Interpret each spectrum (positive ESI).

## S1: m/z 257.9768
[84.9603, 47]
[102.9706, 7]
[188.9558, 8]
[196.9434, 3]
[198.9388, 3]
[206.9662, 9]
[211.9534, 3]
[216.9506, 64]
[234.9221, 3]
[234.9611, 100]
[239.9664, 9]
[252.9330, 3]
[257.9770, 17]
Likely inorganic or metal-containing ion. Eluted at 34 s.

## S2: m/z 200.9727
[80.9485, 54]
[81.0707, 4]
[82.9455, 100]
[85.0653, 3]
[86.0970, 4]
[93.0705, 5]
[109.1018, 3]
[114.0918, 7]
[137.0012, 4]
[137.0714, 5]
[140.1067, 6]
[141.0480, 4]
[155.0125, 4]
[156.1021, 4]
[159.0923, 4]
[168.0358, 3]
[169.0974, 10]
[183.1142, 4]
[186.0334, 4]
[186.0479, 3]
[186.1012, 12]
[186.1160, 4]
No formula scored well. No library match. Eluted at 38 s.

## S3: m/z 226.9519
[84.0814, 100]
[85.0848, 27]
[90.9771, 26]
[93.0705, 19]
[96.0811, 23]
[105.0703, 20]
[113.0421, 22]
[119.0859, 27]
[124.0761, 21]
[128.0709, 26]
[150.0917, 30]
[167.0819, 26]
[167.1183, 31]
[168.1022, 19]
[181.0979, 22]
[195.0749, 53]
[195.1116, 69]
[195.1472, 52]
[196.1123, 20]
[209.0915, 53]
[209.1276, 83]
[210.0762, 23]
No formula scored well. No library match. Eluted at 38 s.

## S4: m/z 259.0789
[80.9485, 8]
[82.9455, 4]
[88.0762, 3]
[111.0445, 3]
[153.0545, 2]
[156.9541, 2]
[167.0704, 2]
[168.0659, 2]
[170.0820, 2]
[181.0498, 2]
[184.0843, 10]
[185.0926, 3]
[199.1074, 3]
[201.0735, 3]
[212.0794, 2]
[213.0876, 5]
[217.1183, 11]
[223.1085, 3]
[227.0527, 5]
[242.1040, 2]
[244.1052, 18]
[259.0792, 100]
Tentative composition C9H16NaO7+. This ion alone may not settle the call. Eluted at 42 s.

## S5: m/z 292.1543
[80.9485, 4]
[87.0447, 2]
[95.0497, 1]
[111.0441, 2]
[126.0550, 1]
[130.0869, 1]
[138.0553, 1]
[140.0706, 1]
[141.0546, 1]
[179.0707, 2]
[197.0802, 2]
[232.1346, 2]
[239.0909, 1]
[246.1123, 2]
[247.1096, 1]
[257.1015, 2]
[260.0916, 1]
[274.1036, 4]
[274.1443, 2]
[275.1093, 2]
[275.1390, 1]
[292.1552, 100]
Tentative composition C16H22NO4+. Eluted at 43 s.
Assigned peaks: 87.0447 C4H7O2+ | 95.0497 C6H7O+ | 111.0441 C6H7O2+ | 126.0550 C6H8NO2+ | 130.0869 C6H12NO2+ | 138.0553 C7H8NO2+ | 140.0706 C7H10NO2+ | 141.0546 C7H9O3+ | 179.0707 C10H11O3+ | 232.1346 C14H18NO2+ loss of C2H4O2 | 246.1123 C14H16NO3+ loss of C2H6O | 274.1443 C16H20NO3+ loss of H2O | 292.1552 precursor

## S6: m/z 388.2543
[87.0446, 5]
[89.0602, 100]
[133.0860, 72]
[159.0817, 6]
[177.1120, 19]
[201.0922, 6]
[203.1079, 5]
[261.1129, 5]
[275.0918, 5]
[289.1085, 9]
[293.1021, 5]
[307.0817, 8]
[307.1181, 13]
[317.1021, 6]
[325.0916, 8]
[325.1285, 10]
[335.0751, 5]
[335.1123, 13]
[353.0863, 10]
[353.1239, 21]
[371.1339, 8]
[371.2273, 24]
Tentatively Octaethylene glycol, OCCOCCOCCOCCOCCOCCOCCOCCO (C16H34O9, [M+NH4]+). Likely class: Organooxygen compounds. Eluted at 45 s.
Assigned peaks: 87.0446 C4H7O2+ | 89.0602 C4H9O2+ | 133.0860 C6H13O3+ | 159.0817 C11H11O+ | 177.1120 C8H17O4+ | 201.0922 C13H13O2+ | 203.1079 C13H15O2+
Chance of each structure for C16H34O9 [M+NH4]+: Octaethylene glycol, OCCOCCOCCOCCOCCOCCOCCOCCO, p=59% | other, p=41%

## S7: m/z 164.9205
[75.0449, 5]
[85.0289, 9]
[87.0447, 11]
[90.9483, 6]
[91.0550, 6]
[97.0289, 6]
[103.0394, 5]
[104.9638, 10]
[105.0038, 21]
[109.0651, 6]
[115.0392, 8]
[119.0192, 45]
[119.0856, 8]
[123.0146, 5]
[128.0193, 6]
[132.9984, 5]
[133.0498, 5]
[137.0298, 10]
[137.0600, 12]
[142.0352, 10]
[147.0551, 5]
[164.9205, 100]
No formula scored well. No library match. Eluted at 49 s.

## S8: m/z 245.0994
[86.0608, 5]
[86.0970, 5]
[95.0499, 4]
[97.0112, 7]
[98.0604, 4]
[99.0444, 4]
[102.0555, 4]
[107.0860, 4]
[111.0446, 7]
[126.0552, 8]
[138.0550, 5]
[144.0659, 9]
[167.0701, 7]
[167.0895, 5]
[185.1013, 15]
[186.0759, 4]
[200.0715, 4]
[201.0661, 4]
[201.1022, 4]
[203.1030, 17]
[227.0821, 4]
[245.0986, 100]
By mass alone: 138.0550 C7H8NO2+, 126.0552 C6H8NO2+, 107.0860 C8H11+, 98.0604 C5H8NO+. No formula scored well. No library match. Eluted at 58 s.

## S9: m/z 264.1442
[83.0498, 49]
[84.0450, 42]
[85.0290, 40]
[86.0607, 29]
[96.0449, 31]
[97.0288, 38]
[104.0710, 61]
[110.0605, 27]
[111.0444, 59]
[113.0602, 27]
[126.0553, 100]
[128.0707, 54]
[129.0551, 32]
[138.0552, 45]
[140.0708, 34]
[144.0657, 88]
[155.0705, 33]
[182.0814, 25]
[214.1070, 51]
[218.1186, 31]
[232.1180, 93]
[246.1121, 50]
Tentative composition C11H22NO6+. Eluted at 60 s.
Assigned peaks: 83.0498 C5H7O+ | 84.0450 C4H6NO+ | 85.0290 C4H5O2+ | 86.0607 C4H8NO+ | 96.0449 C5H6NO+ | 97.0288 C5H5O2+ | 104.0710 C4H10NO2+ | 110.0605 C6H8NO+ | 111.0444 C6H7O2+ | 113.0602 C6H9O2+ | 126.0553 C6H8NO2+ | 128.0707 C6H10NO2+ | 129.0551 C6H9O3+ | 138.0552 C7H8NO2+ | 140.0708 C7H10NO2+ | 144.0657 C6H10NO3+ | 155.0705 C8H11O3+ | 182.0814 C9H12NO3+ loss of C2H10O3 | 214.1070 C10H16NO4+ loss of CH6O2 | 232.1180 C10H18NO5+ loss of CH4O

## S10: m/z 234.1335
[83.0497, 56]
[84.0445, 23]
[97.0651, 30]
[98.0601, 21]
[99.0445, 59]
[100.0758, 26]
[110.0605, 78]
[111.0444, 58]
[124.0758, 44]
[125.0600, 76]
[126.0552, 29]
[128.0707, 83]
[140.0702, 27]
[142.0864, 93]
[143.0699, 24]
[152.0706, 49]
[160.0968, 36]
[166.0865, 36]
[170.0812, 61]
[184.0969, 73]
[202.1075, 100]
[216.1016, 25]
[M+H]+ of C10H19NO5; a weak lead is N-(4-hydroxy-2,5-dimethoxy-6-methyloxan-3-yl)acetamide, COC1OC(C)C(OC)C(O)C1NC(C)=O or something close to it. Likely class: Organooxygen compounds. Eluted at 66 s.
Assigned peaks: 83.0497 C5H7O+ | 84.0445 C4H6NO+ | 97.0651 C6H9O+ | 98.0601 C5H8NO+ | 99.0445 C5H7O2+ | 100.0758 C5H10NO+ | 110.0605 C6H8NO+ | 111.0444 C6H7O2+ | 124.0758 C7H10NO+ | 125.0600 C7H9O2+ | 126.0552 C6H8NO2+ | 128.0707 C6H10NO2+ | 140.0702 C7H10NO2+ loss of C3H10O3 | 142.0864 C7H12NO2+ loss of C3H8O3 | 143.0699 C7H11O3+ loss of C3H9NO2 | 152.0706 C8H10NO2+ loss of C2H10O3 | 160.0968 C7H14NO3+ loss of C3H6O2 | 166.0865 C9H12NO2+ loss of CH8O3 | 170.0812 C8H12NO3+ loss of C2H8O2 | 184.0969 C9H14NO3+ loss of CH6O2 | 202.1075 C9H16NO4+ loss of CH4O

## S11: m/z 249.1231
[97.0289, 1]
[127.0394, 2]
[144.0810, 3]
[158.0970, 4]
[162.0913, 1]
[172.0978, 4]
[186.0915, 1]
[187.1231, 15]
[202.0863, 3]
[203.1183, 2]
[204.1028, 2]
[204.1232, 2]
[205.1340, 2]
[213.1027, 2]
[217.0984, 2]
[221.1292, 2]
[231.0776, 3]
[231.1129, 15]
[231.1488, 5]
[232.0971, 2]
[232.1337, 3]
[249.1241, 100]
C13H17N2O3+; most likely C13H16N2O3 as [M+H]+. No structure assigned. Eluted at 114 s.
Assigned peaks: 97.0289 C5H5O2+ | 127.0394 C6H7O3+ | 144.0810 C10H10N+ | 158.0970 C11H12N+ loss of C2H5NO3 | 162.0913 C10H12NO+ loss of C3H5NO2 | 172.0978 C8H14NO3+ loss of C5H3N | 186.0915 C12H12NO+ loss of CH5NO2 | 187.1231 C12H15N2+ loss of CH2O3 | 202.0863 C12H12NO2+ loss of CH5NO | 203.1183 C12H15N2O+ loss of CH2O2 | 204.1028 C12H14NO2+ loss of CH3NO | 205.1340 C12H17N2O+ loss of CO2 | 213.1027 C13H13N2O+ loss of 2 H2O | 217.0984 C12H13N2O2+ loss of CH4O | 221.1292 C12H17N2O2+ loss of CO | 231.1129 C13H15N2O2+ loss of H2O | 232.0971 C13H14NO3+ loss of NH3 | 249.1241 precursor

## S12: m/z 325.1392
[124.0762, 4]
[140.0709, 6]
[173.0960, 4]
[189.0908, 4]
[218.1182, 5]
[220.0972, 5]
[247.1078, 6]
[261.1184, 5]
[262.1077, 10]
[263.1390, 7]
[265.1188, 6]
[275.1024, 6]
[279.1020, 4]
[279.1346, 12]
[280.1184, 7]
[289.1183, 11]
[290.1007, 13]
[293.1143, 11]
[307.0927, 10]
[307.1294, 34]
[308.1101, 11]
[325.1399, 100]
C15H21N2O6+; most likely C15H20N2O6 as [M+H]+. No structure assigned. Eluted at 121 s.
Assigned peaks: 124.0762 C7H10NO+ | 140.0709 C7H10NO2+ | 173.0960 C12H13O+ | 189.0908 C12H13O2+ | 218.1182 C13H16NO2+ | 220.0972 C12H14NO3+ | 247.1078 C13H15N2O3+ loss of C2H6O3 | 262.1077 C14H16NO4+ loss of CH5NO2 | 263.1390 C14H19N2O3+ loss of CH2O3 | 265.1188 C13H17N2O4+ loss of C2H4O2 | 279.1346 C14H19N2O4+ loss of CH2O2 | 280.1184 C14H18NO5+ loss of CH3NO | 289.1183 C15H17N2O4+ loss of 2 H2O | 293.1143 C14H17N2O5+ loss of CH4O | 307.1294 C15H19N2O5+ loss of H2O | 325.1399 precursor

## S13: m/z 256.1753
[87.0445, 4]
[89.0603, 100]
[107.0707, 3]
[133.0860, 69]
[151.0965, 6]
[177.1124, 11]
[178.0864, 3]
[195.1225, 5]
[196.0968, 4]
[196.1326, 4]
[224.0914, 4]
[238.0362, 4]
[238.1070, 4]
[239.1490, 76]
Likely pentaethylene glycol, OCCOCCOCCOCCOCCO (C10H22O6, [M+NH4]+). Likely class: Organooxygen compounds. Eluted at 135 s.
Assigned peaks: 89.0603 C4H9O2+ (*CCOCCO) | 133.0860 C6H13O3+ (*CCOCCOCCO) | 151.0965 C6H15O4+ (*OCCOCCOCCO) | 177.1124 C8H17O4+ (*CCOCCOCCOCCO) | 195.1225 C8H19O5+ (*OCCOCCOCCOCCO) | 239.1490 C10H23O6+ loss of NH3
Chance of each structure for C10H22O6 [M+NH4]+: pentaethylene glycol, OCCOCCOCCOCCOCCO, p=90% | other, p=10%

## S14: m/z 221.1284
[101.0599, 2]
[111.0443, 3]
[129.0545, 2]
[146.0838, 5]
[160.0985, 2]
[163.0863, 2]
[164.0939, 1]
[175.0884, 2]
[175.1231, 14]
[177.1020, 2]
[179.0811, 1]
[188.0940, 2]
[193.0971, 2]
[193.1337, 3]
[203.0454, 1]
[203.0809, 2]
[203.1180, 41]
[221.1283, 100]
C12H17N2O2+; most likely C12H16N2O2 as [M+H]+. No structure assigned. Eluted at 145 s.
Assigned peaks: 101.0599 C5H9O2+ | 111.0443 C6H7O2+ | 146.0838 C9H10N2+• | 175.1231 C11H15N2+ loss of CH2O2 | 177.1020 C10H13N2O+ loss of C2H4O | 193.0971 C10H13N2O2+ loss of C2H4 | 193.1337 C11H17N2O+ loss of CO | 203.1180 C12H15N2O+ loss of H2O | 221.1283 precursor

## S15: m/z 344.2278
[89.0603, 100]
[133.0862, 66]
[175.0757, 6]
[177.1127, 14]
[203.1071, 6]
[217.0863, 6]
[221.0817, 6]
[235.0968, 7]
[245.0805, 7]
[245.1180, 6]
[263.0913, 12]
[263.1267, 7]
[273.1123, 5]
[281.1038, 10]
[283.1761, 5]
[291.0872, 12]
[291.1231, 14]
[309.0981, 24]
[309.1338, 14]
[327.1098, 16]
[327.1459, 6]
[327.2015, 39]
[M+NH4]+ of C14H30O8; probably heptaethylene glycol, OCCOCCOCCOCCOCCOCCOCCO or a near isomer. Eluted at 158 s.
Assigned peaks: 89.0603 C4H9O2+ | 133.0862 C6H13O3+ | 175.0757 C11H11O2+ | 177.1127 C8H17O4+ | 283.1761 C12H27O7+ loss of C2H7NO | 327.2015 C14H31O8+ loss of NH3
Chance of each structure for C14H30O8 [M+NH4]+: heptaethylene glycol, OCCOCCOCCOCCOCCOCCOCCO, p=14% | other, p=86%

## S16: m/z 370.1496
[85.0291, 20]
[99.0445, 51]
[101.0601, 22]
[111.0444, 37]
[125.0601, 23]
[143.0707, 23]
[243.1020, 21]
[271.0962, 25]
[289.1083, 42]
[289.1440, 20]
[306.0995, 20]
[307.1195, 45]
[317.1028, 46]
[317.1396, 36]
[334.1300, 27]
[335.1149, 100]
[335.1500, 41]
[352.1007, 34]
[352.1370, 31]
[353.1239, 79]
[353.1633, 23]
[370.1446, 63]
Mass differences fit NH3 to 353.1239, 2 H2O to 334.1300. By mass alone: 143.0707 C7H11O3+, 125.0601 C7H9O2+, 111.0444 C6H7O2+, 101.0601 C5H9O2+, 99.0445 C5H7O2+, 85.0291 C4H5O2+. No formula scored well. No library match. Eluted at 176 s.

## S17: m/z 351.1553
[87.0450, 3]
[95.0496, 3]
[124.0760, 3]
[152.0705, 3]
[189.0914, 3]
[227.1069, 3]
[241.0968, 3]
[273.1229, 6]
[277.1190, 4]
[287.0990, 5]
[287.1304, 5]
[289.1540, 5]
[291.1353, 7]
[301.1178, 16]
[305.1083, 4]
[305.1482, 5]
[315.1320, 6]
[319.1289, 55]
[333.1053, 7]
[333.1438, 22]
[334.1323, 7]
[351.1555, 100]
Tentative composition C17H23N2O6+. Eluted at 178 s.

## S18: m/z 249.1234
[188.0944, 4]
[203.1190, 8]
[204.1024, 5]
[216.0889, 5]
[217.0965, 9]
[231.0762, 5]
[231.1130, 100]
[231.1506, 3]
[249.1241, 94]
C13H17N2O3+; most likely C13H16N2O3 as [M+H]+. No structure assigned. Eluted at 179 s.
Assigned peaks: 203.1190 C12H15N2O+ loss of CH2O2 | 204.1024 C12H14NO2+ loss of CH3NO | 231.1130 C13H15N2O2+ loss of H2O | 249.1241 precursor
Chance of each structure for C13H16N2O3 [M+H]+: CC1=C(N2CC2)C(=O)C(CCO)=C(N2CC2)C1=O, p=7% | Cc1c(CO)c2c(n1C)C(=O)C=C(N(C)C)C2=O, p=7% | other, p=86%

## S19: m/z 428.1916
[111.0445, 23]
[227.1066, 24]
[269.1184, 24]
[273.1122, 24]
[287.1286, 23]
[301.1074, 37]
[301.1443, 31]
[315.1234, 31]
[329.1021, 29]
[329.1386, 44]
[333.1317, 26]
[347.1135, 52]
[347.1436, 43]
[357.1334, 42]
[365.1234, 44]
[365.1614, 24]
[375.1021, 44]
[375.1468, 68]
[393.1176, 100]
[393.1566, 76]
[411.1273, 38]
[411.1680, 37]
C20H30NO9+; most likely C20H26O9 as [M+NH4]+. No structure assigned. Eluted at 225 s.
Assigned peaks: 111.0445 C6H7O2+ | 227.1066 C15H15O2+ | 269.1184 C17H17O3+ | 287.1286 C17H19O4+ | 301.1074 C17H17O5+ | 301.1443 C18H21O4+ | 315.1234 C18H19O5+ | 329.1021 C18H17O6+ loss of C2H13NO3 | 329.1386 C19H21O5+ loss of CH9NO4 | 347.1135 C18H19O7+ loss of C2H11NO2 | 357.1334 C20H21O6+ loss of H9NO3 | 365.1234 C18H21O8+ loss of C2H9NO | 365.1614 C19H25O7+ loss of CH5NO2 | 393.1566 C20H25O8+ loss of H2O + NH3

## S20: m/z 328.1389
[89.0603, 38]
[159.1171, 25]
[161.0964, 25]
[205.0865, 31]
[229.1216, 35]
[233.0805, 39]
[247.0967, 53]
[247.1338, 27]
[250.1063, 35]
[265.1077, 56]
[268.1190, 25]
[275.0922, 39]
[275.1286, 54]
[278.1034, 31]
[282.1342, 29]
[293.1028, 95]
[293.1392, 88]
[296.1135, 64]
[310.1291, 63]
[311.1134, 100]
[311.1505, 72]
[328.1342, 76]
Mass differences fit NH3 to 311.1134, H2O to 310.1291, CH4O to 296.1135, H2O + NH3 to 293.1028. By mass alone: 159.1171 C12H15+, 89.0603 C4H9O2+. Commonly read as 89.0603 (polyethylene glycol unit), though other structures fit. No formula scored well. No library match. Eluted at 231 s.

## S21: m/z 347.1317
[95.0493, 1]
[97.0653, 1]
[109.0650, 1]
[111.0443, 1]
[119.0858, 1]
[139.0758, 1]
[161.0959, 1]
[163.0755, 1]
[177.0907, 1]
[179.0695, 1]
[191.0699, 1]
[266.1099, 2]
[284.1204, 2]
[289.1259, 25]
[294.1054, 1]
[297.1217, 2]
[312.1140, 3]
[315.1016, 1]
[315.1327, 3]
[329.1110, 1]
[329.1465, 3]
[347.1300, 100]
By mass alone: 139.0758 C8H11O2+, 119.0858 C9H11+, 111.0443 C6H7O2+, 109.0650 C7H9O+, 97.0653 C6H9O+, 95.0493 C6H7O+. No formula scored well. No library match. Eluted at 232 s.

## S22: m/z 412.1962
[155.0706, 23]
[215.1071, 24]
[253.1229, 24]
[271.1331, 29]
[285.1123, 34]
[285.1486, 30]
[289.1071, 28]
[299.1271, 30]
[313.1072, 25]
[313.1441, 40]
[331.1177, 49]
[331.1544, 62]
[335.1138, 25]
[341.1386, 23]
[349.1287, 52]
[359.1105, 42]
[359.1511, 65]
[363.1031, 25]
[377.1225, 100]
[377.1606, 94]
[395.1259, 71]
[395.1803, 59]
C20H30NO8+; most likely C20H26O8 as [M+NH4]+. No structure assigned. Eluted at 257 s.
Assigned peaks: 155.0706 C8H11O3+ | 215.1071 C14H15O2+ | 253.1229 C17H17O2+ | 271.1331 C17H19O3+ | 285.1123 C17H17O4+ | 285.1486 C18H21O3+ | 313.1072 C18H17O5+ loss of C2H13NO3 | 313.1441 C19H21O4+ loss of CH9NO4 | 331.1177 C18H19O6+ loss of C2H11NO2 | 331.1544 C19H23O5+ loss of CH7NO3 | 335.1138 C17H19O7+ loss of C3H11NO | 341.1386 C20H21O5+ loss of H9NO3 | 349.1287 C18H21O7+ loss of C2H9NO | 377.1606 C20H25O7+ loss of H2O + NH3

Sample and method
Acquired on: Q Exactive
Sample metadata: method: acidic mobile phase; run type: pooled QC
Title: 2D-DOM I
MassIVE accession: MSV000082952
